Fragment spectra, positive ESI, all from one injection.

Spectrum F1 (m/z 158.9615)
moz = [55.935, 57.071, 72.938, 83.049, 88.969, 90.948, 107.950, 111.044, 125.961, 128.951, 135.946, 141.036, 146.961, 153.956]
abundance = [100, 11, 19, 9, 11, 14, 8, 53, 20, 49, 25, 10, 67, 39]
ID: Reads as inorganic or metal-containing ion. RT 2.1 min.

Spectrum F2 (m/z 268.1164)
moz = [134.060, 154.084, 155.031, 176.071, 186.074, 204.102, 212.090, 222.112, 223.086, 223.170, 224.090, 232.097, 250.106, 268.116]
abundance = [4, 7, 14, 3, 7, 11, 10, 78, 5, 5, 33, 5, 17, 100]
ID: Ion formula probably C11H19NNaO5+. RT 2.1 min.

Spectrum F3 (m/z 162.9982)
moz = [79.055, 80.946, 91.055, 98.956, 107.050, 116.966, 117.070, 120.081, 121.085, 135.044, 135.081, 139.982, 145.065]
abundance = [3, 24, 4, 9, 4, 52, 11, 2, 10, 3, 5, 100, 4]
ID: Reads as inorganic or metal-containing ion. RT 2.0 min.

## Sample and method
Listed for the study as a whole: Botrytis cinerea, Bacillus subtilis
Acquired on: Q Exactive HF
Sample: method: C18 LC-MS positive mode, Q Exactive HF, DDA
Data set: Botrytis-Bacillus - Interaction
MassIVE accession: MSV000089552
